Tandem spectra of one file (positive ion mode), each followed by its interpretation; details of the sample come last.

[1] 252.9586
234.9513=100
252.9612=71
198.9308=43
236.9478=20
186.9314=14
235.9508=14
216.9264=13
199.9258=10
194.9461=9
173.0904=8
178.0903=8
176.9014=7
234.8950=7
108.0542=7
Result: Reads as inorganic or metal-containing ion. A better scan would help confirm this. Retention 86 s.

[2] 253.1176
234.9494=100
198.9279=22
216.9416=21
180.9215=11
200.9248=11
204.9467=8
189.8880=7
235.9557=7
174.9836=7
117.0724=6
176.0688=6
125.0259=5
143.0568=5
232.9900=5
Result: Ion formula probably C12H17N2O4+. A better scan would help confirm this. Much of the strong signal is not assigned to this ion. Retention 117 s.

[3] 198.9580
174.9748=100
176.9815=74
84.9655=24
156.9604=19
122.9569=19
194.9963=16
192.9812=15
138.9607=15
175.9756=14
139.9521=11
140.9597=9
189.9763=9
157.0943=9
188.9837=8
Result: Reads as inorganic or metal-containing ion. Retention 118 s.

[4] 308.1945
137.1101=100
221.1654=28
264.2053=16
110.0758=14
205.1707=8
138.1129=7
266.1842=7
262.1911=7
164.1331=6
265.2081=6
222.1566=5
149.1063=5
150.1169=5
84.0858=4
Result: Ion formula probably C16H26N3O3+. A better scan would help confirm this. Much of the strong signal is not assigned to this ion. Retention 146 s.

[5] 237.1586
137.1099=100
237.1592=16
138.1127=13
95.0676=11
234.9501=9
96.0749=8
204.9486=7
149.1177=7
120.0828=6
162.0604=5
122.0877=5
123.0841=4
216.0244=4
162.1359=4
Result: Ion formula probably C13H21N2O2+. Much of the strong signal is not assigned to this ion. Retention 154 s.

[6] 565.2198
197.1287=100
134.0995=80
223.1084=17 C11H15N2O3+
198.1304=14
385.1649=13
241.1212=9
127.0471=7 C3H6F3N2+
135.1052=7
126.0557=7
242.1189=7
152.1256=7 C7H16F2N+
138.0612=7
263.1198=6
151.1217=6
Result: Tentatively CNC(Cc1ccccc1)C(=O)N1CCCC1C(=O)NC(Cc1c[nH]c2ccccc12)C(=O)C(F)(F)C(F)(F)F or a related isomer (C28H29F5N4O3, [M+H]+). A better scan would help confirm this. Retention 156 s.
Ranked candidates for C28H29F5N4O3 [M+H]+: CNC(Cc1ccccc1)C(=O)N1CCCC1C(=O)NC(Cc1c[nH]c2ccccc12)C(=O)C(F)(F)C(F)(F)F (0.64) | other (0.36)

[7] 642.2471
253.1292=100
156.0798=31 C11H10N+
642.2506=26 precursor
235.1210=23
254.1320=15
110.0754=14
207.1234=9
185.0939=8
197.0837=7
442.6606=6
367.1630=6
498.2106=6
390.1233=6
169.0996=6
Result: Ion C29H36N7O10+, likely [M+H]+ of C29H35N7O10; structure open. Likely class: Polypeptides. A better scan would help confirm this. Retention 163 s.
Ranked candidates for C29H35N7O10 [M+H]+: O=C(O)CC(NC(=O)C(Cc1ccc(O)cc1)NC(=O)C1CCC(=O)N1)C(=O)N1CCCC1C(=O)NC(Cc1cnc[nH]1)C(=O)O (in silico) (0.18) | other (0.82)

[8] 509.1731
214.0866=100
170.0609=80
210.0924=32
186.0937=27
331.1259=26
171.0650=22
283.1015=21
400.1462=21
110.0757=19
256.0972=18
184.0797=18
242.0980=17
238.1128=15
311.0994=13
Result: No formula scored well. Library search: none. Retention 164 s.

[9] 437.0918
230.0424=100 C10H9NNaO4+
162.0565=51 C9H8NO2+
282.0265=23 C11H8NO8+
208.0609=18 C10H10NO4+
300.0379=10
163.0603=10
231.0448=9
256.0454=6 C10H10NO7+
238.0373=6
254.0336=5
264.0159=5 C11H6NO7+
283.0329=5 C12H8N2NaO5+
209.0647=4
246.0046=3
Result: Ion formula probably C20H18N2NaO8+. Retention 167 s.

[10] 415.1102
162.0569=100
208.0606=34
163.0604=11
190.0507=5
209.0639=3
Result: The ion is C20H19N2O8+. This ion alone may not settle the call. Much of the strong signal is not assigned to this ion. Retention 168 s.

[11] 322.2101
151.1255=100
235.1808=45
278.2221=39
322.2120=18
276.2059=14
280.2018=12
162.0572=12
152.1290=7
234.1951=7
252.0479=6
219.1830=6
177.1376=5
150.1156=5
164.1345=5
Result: Precursor loses C2H2O to 280.2018, CO2 to 278.2221, CH2O2 to 276.2059. No formula scored well. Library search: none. Retention 169 s.

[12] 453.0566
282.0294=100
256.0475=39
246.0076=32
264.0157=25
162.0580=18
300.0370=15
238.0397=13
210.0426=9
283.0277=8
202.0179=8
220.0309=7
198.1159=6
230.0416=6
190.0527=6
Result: Tentative formulas, best first: C18H17N2O10S+ 0.31. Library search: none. Retention 170 s.

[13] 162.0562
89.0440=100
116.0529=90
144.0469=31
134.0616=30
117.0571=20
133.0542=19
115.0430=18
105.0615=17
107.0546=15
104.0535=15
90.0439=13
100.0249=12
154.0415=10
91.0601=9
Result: Ion formula probably C6H12NO2S+. The call may need more than this one scan. Retention 171 s.

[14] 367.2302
179.1195=100 C10H15N2O+
350.2056=23 C18H28N3O4+ (NH3 lost)
180.1223=16
262.1895=16
84.0866=12
137.0711=12 C7H9N2O+
151.1239=8 C9H15N2+
175.1200=8 C6H15N4O2+
308.1905=7
182.0927=6 C8H12N3O2+
120.0848=6
130.0897=6
194.0170=5
110.0736=5
Result: Ion C18H31N4O4+, likely [M+H]+ of C18H30N4O4; structure open. A better scan would help confirm this. Retention 175 s.

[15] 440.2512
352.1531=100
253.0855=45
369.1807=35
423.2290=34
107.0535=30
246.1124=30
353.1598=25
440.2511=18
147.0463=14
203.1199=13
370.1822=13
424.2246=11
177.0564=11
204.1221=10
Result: Precursor loses NH3 to 423.2290. No formula scored well. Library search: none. Retention 178 s.

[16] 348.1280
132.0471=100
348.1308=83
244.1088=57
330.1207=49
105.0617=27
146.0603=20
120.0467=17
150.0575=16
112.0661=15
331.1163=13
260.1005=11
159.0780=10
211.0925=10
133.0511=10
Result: Ion formula probably C15H18N5O5+. This ion alone may not settle the call. Retention 180 s.

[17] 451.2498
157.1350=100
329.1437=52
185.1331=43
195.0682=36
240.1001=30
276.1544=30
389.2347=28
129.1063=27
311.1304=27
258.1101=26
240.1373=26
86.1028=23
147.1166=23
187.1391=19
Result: Fragments with one fitting formula: 157.1350 C8H17N2O+, 147.1166 C11H15+. No formula scored well. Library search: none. Retention 182 s.

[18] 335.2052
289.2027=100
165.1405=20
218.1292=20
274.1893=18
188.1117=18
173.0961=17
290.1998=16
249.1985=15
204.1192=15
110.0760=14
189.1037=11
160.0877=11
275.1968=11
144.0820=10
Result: Precursor loses CH2O2 to 289.2027. Tentative formulas, best first: C17H27N4O3+ 0.28. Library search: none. Retention 184 s.

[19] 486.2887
215.1388=100 C10H19N2O3+
157.0987=28
303.1718=13
138.0553=13 C7H8NO2+
216.1415=11
162.0601=11
157.0787=11
185.1336=11 C14H17+
195.0738=10
110.0723=9 C5H8N3+
167.1267=9
315.0723=9
212.1249=8 C6H18N3O5+
293.0626=8
Result: Ion C22H40N5O7+, likely [M+H]+ of C22H39N5O7; structure open. Likely class: Polypeptides. A better scan would help confirm this. Retention 184 s.

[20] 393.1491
216.0872=100
240.0883=44
300.1067=27 C11H16N4O6+•
241.0889=16
217.0912=10
246.0969=10 C10H16NO6+
218.1012=8
230.1012=6
259.0904=5
301.1140=5 C11H17N4O6+ (C5H4N2 lost)
226.0715=4
225.0645=4
162.0527=4
252.1026=4
Result: Ion C16H21N6O6+, likely [M+H]+ of C16H20N6O6; structure open. Retention 185 s.
Ranked candidates for C16H20N6O6 [M+H]+: COC(=O)NC(C(=O)OC)C(O)Cc1c(C)nc2n(C)c3nc[nH]c3c(=O)n12 (0.54) | other (0.46)

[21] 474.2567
222.1126=100 C12H16NO3+
223.1164=20
293.1875=18 C16H25N2O3+
123.0482=16
474.2616=15 precursor
231.0694=11 C16H9NO+•
221.1279=10 C12H17N2O2+
165.0586=10 C12H7N+•
457.2292=9
236.1262=9
292.2028=8 C16H26N3O2+
386.1306=7
221.1081=7 C15H13N2+
158.0938=5
Result: Tentatively NCCCN(CCCCNC(=O)CCc1ccc(O)c(O)c1)C(=O)CCc1ccc(O)c(O)c1 or a related isomer (C25H35N3O6, [M+H]+). Likely class: Phenols. Retention 185 s.
Ranked candidates for C25H35N3O6 [M+H]+: Di-dihydrocaffeoyl spermidine, O=C(CCc1ccc(O)c(O)c1)NCCCCNCCCNC(=O)CCc1ccc(O)c(O)c1 (0.25) | NCCCCN(CCCNC(=O)CCc1ccc(O)c(O)c1)C(=O)CCc1ccc(O)c(O)c1 (0.20) | NCCCN(CCCCNC(=O)CCc1ccc(O)c(O)c1)C(=O)CCc1ccc(O)c(O)c1 (0.17) | other (0.38)

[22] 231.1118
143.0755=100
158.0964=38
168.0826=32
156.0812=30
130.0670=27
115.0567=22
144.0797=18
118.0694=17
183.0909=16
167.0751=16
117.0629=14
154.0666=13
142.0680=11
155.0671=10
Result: The ion is C13H15N2O2+. A better scan would help confirm this. Much of the strong signal is not assigned to this ion. Retention 186 s.

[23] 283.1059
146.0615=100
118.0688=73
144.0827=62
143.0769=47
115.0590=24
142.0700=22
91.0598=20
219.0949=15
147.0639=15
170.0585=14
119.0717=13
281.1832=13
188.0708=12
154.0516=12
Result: Ion C16H15N2O3+, likely [M+H]+ of C16H14N2O3; structure open. Much of the strong signal is not assigned to this ion. Retention 186 s.

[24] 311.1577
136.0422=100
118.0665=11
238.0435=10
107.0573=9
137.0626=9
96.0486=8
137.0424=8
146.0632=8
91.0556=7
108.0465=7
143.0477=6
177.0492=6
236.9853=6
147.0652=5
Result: Fragments with one fitting formula: 118.0665 C8H8N+, 91.0556 C7H7+. No formula scored well. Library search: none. Retention 187 s.

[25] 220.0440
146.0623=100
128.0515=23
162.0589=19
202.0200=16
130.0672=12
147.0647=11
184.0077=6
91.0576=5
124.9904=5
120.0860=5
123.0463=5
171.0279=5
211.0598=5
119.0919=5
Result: Tentative formulas, best first: C8H11FNO3S+ 0.97. If right, neutral C8H10FNO3S, [M+H]+. Under C8H11FNO3S+: fragment formulas: 146.0623 C6H9FNO2+, 130.0672 C6H9FNO+, 128.0515 C6H7FNO+, 123.0463 C4H8FO3+. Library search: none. Retention 188 s.

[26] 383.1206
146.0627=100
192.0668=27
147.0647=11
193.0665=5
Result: The ion is C20H19N2O6+. This ion alone may not settle the call. Much of the strong signal is not assigned to this ion. Retention 188 s.

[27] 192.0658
128.0526=100 C6H10NS+ (CH2O2 + H2O lost)
146.0628=68 C6H12NOS+ (CH2O2 lost)
129.0501=22
132.0478=18 C5H10NOS+ (C2H4O2 lost)
91.0593=15
117.0612=12
118.0679=7 C5H12NS+ (C2H2O3 lost)
104.0542=7 C4H10NS+ (C3H4O3 lost)
119.0515=5 C5H11OS+ (C2H3NO2 lost)
147.0675=4
101.0436=4
92.0614=3
Result: [M+H]+ of C7H13NO3S; best candidate, uncertain: N-acetyl-dl-methionine, CSCCC(NC(C)=O)C(=O)O. Likely class: Carboxylic acids and derivatives. Retention 189 s.
Ranked candidates for C7H13NO3S [M+H]+: N-acetyl-dl-methionine, CSCCC(NC(C)=O)C(=O)O (0.51) | CC(=O)CNC(CCS)C(=O)O (0.05) | other (0.44)

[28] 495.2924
495.2945=100 precursor
466.2683=36 C27H36N3O4+ (CH3N lost)
421.2145=16 C25H29N2O4+ (C3H10N2 lost)
478.2705=13 C28H36N3O4+ (NH3 lost)
155.1195=11
225.0903=11 C15H13O2+
112.1147=11
467.2711=10
452.2524=10 C26H34N3O4+ (C2H5N lost)
350.1747=9 C22H24NO3+
479.2693=7 C27H35N4O4+ (CH4 lost)
422.2150=7
100.0807=7
253.0881=7 C16H13O3+
Result: Ion C28H39N4O4+, likely [M+H]+ of C28H38N4O4; structure open. Likely class: Macrolactams. Retention 189 s.
Ranked candidates for C28H38N4O4 [M+H]+: O=C1CC2NCCCNCCCCN(CCCN1)C(=O)CCc1ccc(O)c(c1)Oc1ccc2cc1 (in silico) (0.17) | other (0.83)

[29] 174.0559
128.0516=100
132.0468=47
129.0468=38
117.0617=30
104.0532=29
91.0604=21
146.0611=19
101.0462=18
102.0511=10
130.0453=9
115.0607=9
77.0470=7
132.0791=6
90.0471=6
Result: Precursor loses CO to 146.0611, C2H2O to 132.0468, CH2O2 to 128.0516. No formula scored well. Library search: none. Retention 191 s.

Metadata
Organism: Mus musculus
Mass spectrometer: maXis 4G
Study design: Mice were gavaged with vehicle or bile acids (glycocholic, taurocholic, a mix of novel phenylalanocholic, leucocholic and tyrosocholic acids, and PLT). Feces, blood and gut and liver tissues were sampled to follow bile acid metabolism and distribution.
Extract: methanol-water (7:3)
Treatment: phenylalanocholic, leucocholic and tyrosocholic acid gavage
Time: time point 2
Material: feces
Data set: Bile acids gavage experiment
Tags: bile acids, mice
Accession: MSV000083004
